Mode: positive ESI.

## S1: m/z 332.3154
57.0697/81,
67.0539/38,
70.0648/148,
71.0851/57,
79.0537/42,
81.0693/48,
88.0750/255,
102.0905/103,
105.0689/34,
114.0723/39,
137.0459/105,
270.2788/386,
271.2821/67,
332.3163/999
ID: Tentative composition C19H42NO3+. Retention 2.7 min.
Fragment ions: 57.0697 C4H9+; 67.0539 C5H7+; 71.0851 C5H11+; 79.0537 C6H7+; 81.0693 C6H9+; 270.2788 C17H36NO+ (C2H6O2 lost); 332.3163 C19H42NO3+ precursor

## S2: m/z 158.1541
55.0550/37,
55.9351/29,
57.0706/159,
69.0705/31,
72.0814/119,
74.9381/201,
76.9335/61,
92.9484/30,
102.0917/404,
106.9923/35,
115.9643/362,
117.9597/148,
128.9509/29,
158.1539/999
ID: Composition C9H20NO+; not identified further. A better scan would help confirm this. Retention 2.6 min.

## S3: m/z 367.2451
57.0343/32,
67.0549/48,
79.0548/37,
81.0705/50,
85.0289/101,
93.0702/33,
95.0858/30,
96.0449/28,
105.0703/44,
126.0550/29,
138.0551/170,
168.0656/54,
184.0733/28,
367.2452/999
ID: Small ions: 105.0703 C8H9+, 96.0449 C5H6NO+, 95.0858 C7H11+, 93.0702 C7H9+, 85.0289 C4H5O2+, 81.0705 C6H9+, 79.0548 C6H7+, 67.0549 C5H7+, 57.0343 C3H5O+. Retention 2.7 min.

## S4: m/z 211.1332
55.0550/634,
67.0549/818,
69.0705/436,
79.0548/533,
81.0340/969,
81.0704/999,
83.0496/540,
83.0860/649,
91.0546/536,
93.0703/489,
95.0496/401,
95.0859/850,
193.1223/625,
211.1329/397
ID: Likely formula C12H18O3 ([M+H]+, ion C12H19O3+). Retention 2.6 min.
Fragment ions: 55.0550 C4H7+; 67.0549 C5H7+; 69.0705 C5H9+; 79.0548 C6H7+; 81.0340 C5H5O+; 81.0704 C6H9+; 83.0496 C5H7O+; 83.0860 C6H11+; 91.0546 C7H7+; 93.0703 C7H9+; 95.0496 C6H7O+; 95.0859 C7H11+; 193.1223 C12H17O2+ (H2O lost); 211.1329 C12H19O3+ precursor
Possible structures for C12H18O3 [M+H]+ (probability): 2-furan-octanoic acid, O=C(O)CCCCCCCc1ccco1 0.10; not listed 0.90

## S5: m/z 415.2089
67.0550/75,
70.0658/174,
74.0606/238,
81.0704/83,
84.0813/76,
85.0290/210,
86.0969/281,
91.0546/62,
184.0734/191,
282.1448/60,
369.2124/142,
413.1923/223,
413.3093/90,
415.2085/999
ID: Small ions: 91.0546 C7H7+, 86.0969 C5H12N+, 85.0290 C4H5O2+, 84.0813 C5H10N+, 81.0704 C6H9+, 74.0606 C3H8NO+, 70.0658 C4H8N+, 67.0550 C5H7+. Retention 2.7 min.

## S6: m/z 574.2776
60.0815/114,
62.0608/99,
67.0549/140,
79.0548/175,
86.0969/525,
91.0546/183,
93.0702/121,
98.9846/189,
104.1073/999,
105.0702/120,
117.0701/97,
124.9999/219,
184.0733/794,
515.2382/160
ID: Small ions: 117.0701 C9H9+, 105.0702 C8H9+, 104.1073 C5H14NO+, 93.0702 C7H9+, 91.0546 C7H7+, 86.0969 C5H12N+, 79.0548 C6H7+, 67.0549 C5H7+, 62.0608 C2H8NO+, 60.0815 C3H10N+. Retention 2.6 min.

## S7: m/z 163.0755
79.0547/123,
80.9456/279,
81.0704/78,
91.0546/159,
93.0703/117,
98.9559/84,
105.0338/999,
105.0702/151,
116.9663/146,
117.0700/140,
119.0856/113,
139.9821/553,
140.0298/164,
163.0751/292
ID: Likely formula C10H10O2 ([M+H]+, ion C10H11O2+). Retention 2.6 min.
Fragment ions: 79.0547 C6H7+ (C4H4O2 lost); 81.0704 C6H9+ (C4H2O2 lost); 91.0546 C7H7+ (C3H4O2 lost); 93.0703 C7H9+ (C3H2O2 lost); 105.0338 C7H5O+ (C3H6O lost); 105.0702 C8H9+ (C2H2O2 lost); 117.0700 C9H9+ (CH2O2 lost); 119.0856 C9H11+ (CO2 lost); 163.0751 C10H11O2+ precursor
Possible structures for C10H10O2 [M+H]+ (probability): Allyl benzoate, C=CCOC(=O)c1ccccc1 0.25; Benzoylacetone, CC(=O)CC(=O)c1ccccc1 0.18; 5-methyl-4,5-dihydroindene-1,3-dione, CC1C=CC2=C(C1)C(=O)CC2=O 0.06; not listed 0.51

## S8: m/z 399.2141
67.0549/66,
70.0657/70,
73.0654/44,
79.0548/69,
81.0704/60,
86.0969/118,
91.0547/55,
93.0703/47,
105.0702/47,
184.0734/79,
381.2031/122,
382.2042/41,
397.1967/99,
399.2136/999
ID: Small ions: 105.0702 C8H9+, 93.0703 C7H9+, 91.0547 C7H7+, 86.0969 C5H12N+, 81.0704 C6H9+, 79.0548 C6H7+, 73.0654 C4H9O+, 70.0657 C4H8N+, 67.0549 C5H7+. Formula candidates: C19H31N2O7+, score 0.20. Retention 2.6 min.

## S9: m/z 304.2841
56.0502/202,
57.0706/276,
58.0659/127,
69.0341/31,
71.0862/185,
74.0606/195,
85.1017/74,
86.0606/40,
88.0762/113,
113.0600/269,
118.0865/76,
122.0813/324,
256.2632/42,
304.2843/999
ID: Likely formula C17H37NO3 ([M+H]+, ion C17H38NO3+). Class: Organonitrogen compounds. Retention 2.7 min.
Fragment ions: 56.0502 C3H6N+; 57.0706 C4H9+; 58.0659 C3H8N+; 69.0341 C4H5O+; 71.0862 C5H11+; 74.0606 C3H8NO+; 85.1017 C6H13+; 86.0606 C4H8NO+; 88.0762 C4H10NO+; 113.0600 C6H9O2+; 118.0865 C5H12NO2+; 122.0813 C4H12NO3+; 256.2632 C16H34NO+ (CH4O2 lost); 304.2843 C17H38NO3+ precursor
Possible structures for C17H37NO3 [M+H]+ (probability): N,N-bis(2-hydroxyethyl)tridecan-1-amine oxide, CCCCCCCCCCCCC[N+]([O-])(CCO)CCO 0.49; not listed 0.51

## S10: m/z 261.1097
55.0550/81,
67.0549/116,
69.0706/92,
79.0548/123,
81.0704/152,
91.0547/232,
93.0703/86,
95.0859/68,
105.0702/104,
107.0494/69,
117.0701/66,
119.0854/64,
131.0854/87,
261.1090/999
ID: Small ions: 131.0854 C10H11+, 119.0854 C9H11+, 117.0701 C9H9+, 107.0494 C7H7O+, 105.0702 C8H9+, 95.0859 C7H11+, 93.0703 C7H9+, 91.0547 C7H7+, 81.0704 C6H9+, 79.0548 C6H7+, 69.0706 C5H9+, 67.0549 C5H7+, 55.0550 C4H7+. Retention 2.6 min.

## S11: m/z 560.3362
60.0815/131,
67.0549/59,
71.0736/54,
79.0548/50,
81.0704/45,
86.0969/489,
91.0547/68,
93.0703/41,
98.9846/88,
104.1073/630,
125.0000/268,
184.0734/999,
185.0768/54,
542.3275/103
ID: Likely formula C28H50NO8P ([M+H]+, ion C28H51NO8P+). Class: Glycerophospholipids. Retention 2.7 min.
Fragment ions: 60.0815 C3H10N+; 67.0549 C5H7+; 79.0548 C6H7+; 81.0704 C6H9+; 86.0969 C5H12N+; 91.0547 C7H7+; 93.0703 C7H9+; 98.9846 H4O4P+; 104.1073 C5H14NO+; 125.0000 C2H6O4P+; 184.0734 C5H15NO4P+; 542.3275 C28H49NO7P+ (H2O lost)

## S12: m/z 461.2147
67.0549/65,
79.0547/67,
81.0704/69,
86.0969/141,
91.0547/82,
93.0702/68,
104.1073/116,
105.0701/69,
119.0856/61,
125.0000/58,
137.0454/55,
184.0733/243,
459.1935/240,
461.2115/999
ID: Small ions: 119.0856 C9H11+, 105.0701 C8H9+, 104.1073 C5H14NO+, 93.0702 C7H9+, 91.0547 C7H7+, 86.0969 C5H12N+, 81.0704 C6H9+, 79.0547 C6H7+, 67.0549 C5H7+. Retention 2.6 min.

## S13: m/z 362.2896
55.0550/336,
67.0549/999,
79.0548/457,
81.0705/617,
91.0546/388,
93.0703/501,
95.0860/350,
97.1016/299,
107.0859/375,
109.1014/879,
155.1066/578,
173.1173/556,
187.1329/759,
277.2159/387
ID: Likely formula C19H36O5 ([M+NH4]+, ion C19H40NO5+). Class: Fatty Acyls. Retention 2.7 min.
Fragment ions: 55.0550 C4H7+; 67.0549 C5H7+; 79.0548 C6H7+; 81.0705 C6H9+; 91.0546 C7H7+; 93.0703 C7H9+; 95.0860 C7H11+; 97.1016 C7H13+; 107.0859 C8H11+; 109.1014 C8H13+; 155.1066 C9H15O2+; 173.1173 C9H17O3+; 187.1329 C10H19O3+; 277.2159 C18H29O2+ (CH11NO3 lost)

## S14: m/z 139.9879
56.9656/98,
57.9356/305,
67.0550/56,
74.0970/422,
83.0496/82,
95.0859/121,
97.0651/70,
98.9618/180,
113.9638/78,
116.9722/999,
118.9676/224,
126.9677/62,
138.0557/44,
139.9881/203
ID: Reads as inorganic or metal-containing ion. Retention 2.7 min.

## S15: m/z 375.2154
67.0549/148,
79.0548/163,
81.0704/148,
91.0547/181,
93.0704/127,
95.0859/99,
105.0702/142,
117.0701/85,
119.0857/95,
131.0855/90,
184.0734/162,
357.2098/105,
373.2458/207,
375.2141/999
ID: Small ions: 131.0855 C10H11+, 119.0857 C9H11+, 117.0701 C9H9+, 105.0702 C8H9+, 95.0859 C7H11+, 93.0704 C7H9+, 91.0547 C7H7+, 81.0704 C6H9+, 79.0548 C6H7+, 67.0549 C5H7+. Retention 2.7 min.

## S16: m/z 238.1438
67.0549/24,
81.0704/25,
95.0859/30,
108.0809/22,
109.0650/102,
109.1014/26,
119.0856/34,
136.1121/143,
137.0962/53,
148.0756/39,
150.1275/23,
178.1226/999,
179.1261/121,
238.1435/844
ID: Likely formula C13H19NO3 ([M+H]+, ion C13H20NO3+). Retention 2.6 min.
Fragment ions: 109.0650 C7H9O+; 136.1121 C9H14N+; 137.0962 C9H13O+; 178.1226 C11H16NO+ (C2H4O2 lost); 238.1435 C13H20NO3+ precursor

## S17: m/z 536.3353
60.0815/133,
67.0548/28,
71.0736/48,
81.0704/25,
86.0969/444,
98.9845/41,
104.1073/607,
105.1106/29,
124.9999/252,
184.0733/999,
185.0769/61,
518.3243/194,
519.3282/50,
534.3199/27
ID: Likely formula C26H50NO8P ([M+H]+, ion C26H51NO8P+). Class: Glycerophospholipids. Retention 2.6 min.
Fragment ions: 60.0815 C3H10N+; 86.0969 C5H12N+; 98.9845 H4O4P+; 104.1073 C5H14NO+; 124.9999 C2H6O4P+; 184.0733 C5H15NO4P+; 518.3243 C26H49NO7P+ (H2O lost)

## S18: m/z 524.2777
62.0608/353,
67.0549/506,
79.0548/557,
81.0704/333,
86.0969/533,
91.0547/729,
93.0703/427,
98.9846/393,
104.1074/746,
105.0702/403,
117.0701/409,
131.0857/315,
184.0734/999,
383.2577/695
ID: Formula candidates: C27H43NO7P+, score 0.50. If right, neutral C27H42NO7P, [M+H]+. Assuming C27H43NO7P+: fragment formulas: 184.0734 C5H15NO4P+, 131.0857 C10H11+, 117.0701 C9H9+, 105.0702 C8H9+, 104.1074 C5H14NO+, 98.9846 H4O4P+, 93.0703 C7H9+, 91.0547 C7H7+, 86.0969 C5H12N+, 81.0704 C6H9+, 79.0548 C6H7+, 67.0549 C5H7+, 62.0608 C2H8NO+. Retention 2.6 min.

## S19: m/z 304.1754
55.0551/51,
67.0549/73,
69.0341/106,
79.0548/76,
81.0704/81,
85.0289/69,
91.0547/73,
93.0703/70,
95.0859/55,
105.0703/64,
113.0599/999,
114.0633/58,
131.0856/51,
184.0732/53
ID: Likely formula C14H22O6 ([M+NH4]+, ion C14H26NO6+). A better scan would help confirm this. Retention 2.6 min.
Fragment ions: 55.0551 C4H7+; 67.0549 C5H7+; 69.0341 C4H5O+; 79.0548 C6H7+; 81.0704 C6H9+; 85.0289 C4H5O2+; 91.0547 C7H7+; 93.0703 C7H9+; 95.0859 C7H11+; 105.0703 C8H9+; 113.0599 C6H9O2+; 131.0856 C10H11+
Possible structures for C14H22O6 [M+NH4]+ (probability): C=C(C)C(=O)OCCOCCOCCOC(=O)C(=C)C 0.45; not listed 0.55

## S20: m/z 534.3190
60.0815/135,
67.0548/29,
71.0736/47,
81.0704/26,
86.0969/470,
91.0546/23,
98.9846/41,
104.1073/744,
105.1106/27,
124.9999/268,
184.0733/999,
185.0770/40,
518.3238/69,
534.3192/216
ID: Probably PC 18:2, C26H48NO8P, as [M+H]+. Retention 2.7 min.
Fragment ions: 60.0815 C3H10N+; 86.0969 C5H12N+; 98.9846 H4O4P+; 104.1073 C5H14NO+; 124.9999 C2H6O4P+; 184.0733 C5H15NO4P+; 534.3192 C26H49NO8P+ precursor

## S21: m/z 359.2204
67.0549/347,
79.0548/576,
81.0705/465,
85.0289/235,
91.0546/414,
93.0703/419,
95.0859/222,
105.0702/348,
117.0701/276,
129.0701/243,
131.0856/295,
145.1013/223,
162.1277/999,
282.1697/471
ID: Small ions: 162.1277 C11H16N+, 145.1013 C11H13+, 131.0856 C10H11+, 129.0701 C10H9+, 117.0701 C9H9+, 105.0702 C8H9+, 95.0859 C7H11+, 93.0703 C7H9+, 91.0546 C7H7+, 85.0289 C4H5O2+, 81.0705 C6H9+, 79.0548 C6H7+, 67.0549 C5H7+. Formula candidates: C16H32N4O3P+, score 0.08. Retention 2.7 min.

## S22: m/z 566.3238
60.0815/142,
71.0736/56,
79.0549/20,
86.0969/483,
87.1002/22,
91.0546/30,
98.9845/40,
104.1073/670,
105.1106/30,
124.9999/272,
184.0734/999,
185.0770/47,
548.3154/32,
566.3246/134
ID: Tentatively the lipid PC 22:5 (C30H50NO8P, [M+H-H2O]+). Retention 2.7 min.
Fragment ions: 60.0815 C3H10N+; 86.0969 C5H12N+; 98.9845 H4O4P+; 104.1073 C5H14NO+; 124.9999 C2H6O4P+; 184.0734 C5H15NO4P+; 566.3246 C30H49NO7P+ precursor

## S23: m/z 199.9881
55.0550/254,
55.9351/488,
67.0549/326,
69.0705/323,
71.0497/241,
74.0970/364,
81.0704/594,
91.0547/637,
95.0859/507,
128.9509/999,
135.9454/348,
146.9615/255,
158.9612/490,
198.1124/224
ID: Probably not a sample metabolite as such: iron adduct ion, FeC5H8N2O3+. Retention 2.6 min.

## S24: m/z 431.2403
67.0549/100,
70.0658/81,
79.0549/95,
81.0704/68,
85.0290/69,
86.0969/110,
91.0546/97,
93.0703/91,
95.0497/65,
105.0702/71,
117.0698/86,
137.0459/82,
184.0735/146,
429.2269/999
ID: Small ions: 117.0698 C9H9+, 105.0702 C8H9+, 95.0497 C6H7O+, 93.0703 C7H9+, 91.0546 C7H7+, 86.0969 C5H12N+, 85.0290 C4H5O2+, 81.0704 C6H9+, 79.0549 C6H7+, 70.0658 C4H8N+, 67.0549 C5H7+. Retention 2.6 min.

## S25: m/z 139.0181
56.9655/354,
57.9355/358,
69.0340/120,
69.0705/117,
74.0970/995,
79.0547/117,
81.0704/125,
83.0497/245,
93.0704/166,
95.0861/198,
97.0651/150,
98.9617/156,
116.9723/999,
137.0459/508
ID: Reads as inorganic or metal-containing ion. A better scan would help confirm this. Retention 2.6 min.

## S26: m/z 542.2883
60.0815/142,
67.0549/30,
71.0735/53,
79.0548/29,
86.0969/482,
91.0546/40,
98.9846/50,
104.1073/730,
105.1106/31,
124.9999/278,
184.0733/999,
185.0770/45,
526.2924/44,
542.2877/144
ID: Formula candidates: C27H45NO8P+, score 0.71. If right, neutral C27H44NO8P, [M+H]+. Assuming C27H45NO8P+: main product ions: 184.0733 C5H15NO4P+, 124.9999 C2H6O4P+, 104.1073 C5H14NO+, 98.9846 H4O4P+, 91.0546 C7H7+, 86.0969 C5H12N+, 60.0815 C3H10N+. Retention 2.6 min.

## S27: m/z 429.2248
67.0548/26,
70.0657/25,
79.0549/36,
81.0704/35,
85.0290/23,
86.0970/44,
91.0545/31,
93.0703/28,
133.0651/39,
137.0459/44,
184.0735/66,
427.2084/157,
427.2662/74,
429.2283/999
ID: Small ions: 93.0703 C7H9+, 91.0545 C7H7+, 86.0970 C5H12N+, 85.0290 C4H5O2+, 81.0704 C6H9+, 79.0549 C6H7+, 70.0657 C4H8N+, 67.0548 C5H7+. Retention 2.6 min.

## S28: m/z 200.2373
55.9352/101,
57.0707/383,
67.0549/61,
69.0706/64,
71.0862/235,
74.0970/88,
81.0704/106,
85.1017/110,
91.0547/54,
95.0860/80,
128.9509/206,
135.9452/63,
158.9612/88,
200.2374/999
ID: Composition C13H30N+; not identified further. Retention 2.7 min.

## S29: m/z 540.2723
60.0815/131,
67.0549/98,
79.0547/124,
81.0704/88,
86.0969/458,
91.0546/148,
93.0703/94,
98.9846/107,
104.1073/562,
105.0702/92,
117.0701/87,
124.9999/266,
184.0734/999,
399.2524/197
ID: Formula candidates: C27H43NO8P+, score 0.67. If right, neutral C27H42NO8P, [M+H]+. Assuming C27H43NO8P+: peaks explained: 184.0734 C5H15NO4P+, 124.9999 C2H6O4P+, 117.0701 C9H9+, 105.0702 C8H9+, 104.1073 C5H14NO+, 98.9846 H4O4P+, 93.0703 C7H9+, 91.0546 C7H7+, 86.0969 C5H12N+, 81.0704 C6H9+, 79.0547 C6H7+, 67.0549 C5H7+, 60.0815 C3H10N+. Retention 2.7 min.

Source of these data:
Source: Mus musculus
Instrument: Q Exactive
Preparation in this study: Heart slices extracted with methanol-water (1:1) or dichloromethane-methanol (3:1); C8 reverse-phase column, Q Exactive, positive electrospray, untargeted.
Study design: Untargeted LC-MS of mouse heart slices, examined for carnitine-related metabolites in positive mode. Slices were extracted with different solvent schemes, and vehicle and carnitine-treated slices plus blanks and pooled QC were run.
Material: heart slices
Extract: methanol-water (1:1)
Method: C8 column, positive mode, Q Exactive
Latitude and longitude as deposited: 35.19 N, 97.44 W
Title: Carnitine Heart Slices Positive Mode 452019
